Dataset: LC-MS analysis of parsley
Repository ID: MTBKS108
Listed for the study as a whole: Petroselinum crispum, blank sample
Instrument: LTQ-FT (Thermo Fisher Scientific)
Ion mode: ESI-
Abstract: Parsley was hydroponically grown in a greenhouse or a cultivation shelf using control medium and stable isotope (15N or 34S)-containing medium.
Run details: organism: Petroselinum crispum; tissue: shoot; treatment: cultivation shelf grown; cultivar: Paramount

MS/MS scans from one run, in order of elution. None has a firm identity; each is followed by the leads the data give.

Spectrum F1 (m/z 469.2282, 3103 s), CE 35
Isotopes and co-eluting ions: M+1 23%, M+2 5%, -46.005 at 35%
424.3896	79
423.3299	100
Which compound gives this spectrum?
Best ion formula, uncertain: C20H37O12-. This ion alone may not settle the call. Much of the strong signal is not assigned to this ion.

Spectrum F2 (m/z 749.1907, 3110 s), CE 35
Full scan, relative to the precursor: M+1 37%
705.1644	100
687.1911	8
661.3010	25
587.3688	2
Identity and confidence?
Formula candidates: C27H42O22P- 0.40; C34H37O19- 0.09.

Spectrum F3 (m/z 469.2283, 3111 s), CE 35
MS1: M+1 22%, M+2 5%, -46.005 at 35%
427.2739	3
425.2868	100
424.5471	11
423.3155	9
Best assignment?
Ion formula C20H37O12-; adduct and structure open. This ion alone may not settle the call. Much of the strong signal is not assigned to this ion.

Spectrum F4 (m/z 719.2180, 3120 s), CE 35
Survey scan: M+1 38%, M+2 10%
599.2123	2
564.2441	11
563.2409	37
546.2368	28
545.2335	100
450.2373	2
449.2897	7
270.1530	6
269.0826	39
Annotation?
Best ion formula, uncertain: C34H39O17-. A better scan would help confirm this. Much of the strong signal is not assigned to this ion.

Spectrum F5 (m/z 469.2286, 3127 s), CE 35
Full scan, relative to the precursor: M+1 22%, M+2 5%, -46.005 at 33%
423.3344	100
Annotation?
Best ion formula, uncertain: C20H37O12-. A better scan would help confirm this. Much of the strong signal is not assigned to this ion.

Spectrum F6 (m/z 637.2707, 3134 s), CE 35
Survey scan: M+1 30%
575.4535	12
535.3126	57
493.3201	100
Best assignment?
Formula candidates: C29H49O11S2- 0.17.

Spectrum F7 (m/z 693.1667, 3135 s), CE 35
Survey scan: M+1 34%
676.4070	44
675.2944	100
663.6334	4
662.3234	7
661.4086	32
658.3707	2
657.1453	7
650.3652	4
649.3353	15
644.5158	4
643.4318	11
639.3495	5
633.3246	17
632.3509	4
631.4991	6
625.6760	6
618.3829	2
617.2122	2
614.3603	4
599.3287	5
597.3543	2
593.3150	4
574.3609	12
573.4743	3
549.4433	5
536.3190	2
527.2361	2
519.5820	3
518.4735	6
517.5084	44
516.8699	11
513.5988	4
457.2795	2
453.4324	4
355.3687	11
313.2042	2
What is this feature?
Best ion formula, uncertain: C31H33O18-. Much of the strong signal is not assigned to this ion.

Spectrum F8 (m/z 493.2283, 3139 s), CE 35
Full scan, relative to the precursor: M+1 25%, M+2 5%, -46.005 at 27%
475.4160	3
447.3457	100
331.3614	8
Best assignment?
Best ion formula, uncertain: C22H37O12-. A better scan would help confirm this. Much of the strong signal is not assigned to this ion.

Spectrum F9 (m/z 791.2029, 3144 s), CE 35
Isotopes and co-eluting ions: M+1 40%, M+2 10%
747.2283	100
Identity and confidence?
Best ion formula, uncertain: C36H39O20-. A better scan would help confirm this. Much of the strong signal is not assigned to this ion.

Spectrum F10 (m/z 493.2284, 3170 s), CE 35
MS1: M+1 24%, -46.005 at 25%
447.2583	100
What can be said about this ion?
Best ion formula, uncertain: C22H37O12-. A better scan would help confirm this. Much of the strong signal is not assigned to this ion.

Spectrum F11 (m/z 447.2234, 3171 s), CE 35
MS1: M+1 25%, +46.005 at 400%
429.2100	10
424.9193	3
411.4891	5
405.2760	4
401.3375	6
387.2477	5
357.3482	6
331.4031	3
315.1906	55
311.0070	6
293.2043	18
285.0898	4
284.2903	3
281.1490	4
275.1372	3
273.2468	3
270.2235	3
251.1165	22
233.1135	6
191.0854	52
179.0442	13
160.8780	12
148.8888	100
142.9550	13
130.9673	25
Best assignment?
Best ion formula, uncertain: C21H35O10-. A better scan would help confirm this. Much of the strong signal is not assigned to this ion.

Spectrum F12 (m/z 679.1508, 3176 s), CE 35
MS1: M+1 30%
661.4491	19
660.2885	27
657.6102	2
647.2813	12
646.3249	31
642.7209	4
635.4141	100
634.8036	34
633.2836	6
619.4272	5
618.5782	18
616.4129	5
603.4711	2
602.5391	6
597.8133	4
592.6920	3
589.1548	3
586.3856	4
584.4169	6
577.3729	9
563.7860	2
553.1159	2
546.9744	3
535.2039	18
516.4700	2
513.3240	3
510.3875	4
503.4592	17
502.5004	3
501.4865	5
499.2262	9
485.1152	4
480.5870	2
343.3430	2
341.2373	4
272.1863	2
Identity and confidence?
Best ion formula, uncertain: C30H31O18-. Much of the strong signal is not assigned to this ion.

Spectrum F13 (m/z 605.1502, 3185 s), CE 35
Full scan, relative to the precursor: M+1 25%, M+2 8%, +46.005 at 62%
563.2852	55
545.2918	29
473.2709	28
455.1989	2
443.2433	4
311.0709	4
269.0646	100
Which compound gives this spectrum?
Best ion formula, uncertain: C28H29O15-. A better scan would help confirm this. Much of the strong signal is not assigned to this ion.

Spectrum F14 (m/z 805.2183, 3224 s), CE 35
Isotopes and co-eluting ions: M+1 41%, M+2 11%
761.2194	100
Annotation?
Best ion formula, uncertain: C37H41O20-. A better scan would help confirm this.

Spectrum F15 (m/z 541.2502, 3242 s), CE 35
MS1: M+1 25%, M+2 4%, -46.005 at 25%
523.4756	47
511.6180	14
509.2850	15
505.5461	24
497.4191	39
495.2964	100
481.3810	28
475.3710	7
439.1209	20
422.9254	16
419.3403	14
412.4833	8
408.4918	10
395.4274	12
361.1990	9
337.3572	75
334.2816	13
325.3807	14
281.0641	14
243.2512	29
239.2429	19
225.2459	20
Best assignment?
Ion formula C23H41O14-; adduct and structure open. A better scan would help confirm this. Much of the strong signal is not assigned to this ion.

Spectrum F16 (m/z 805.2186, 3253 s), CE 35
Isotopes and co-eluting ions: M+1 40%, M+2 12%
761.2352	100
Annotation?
Best ion formula, uncertain: C37H41O20-. A better scan would help confirm this.
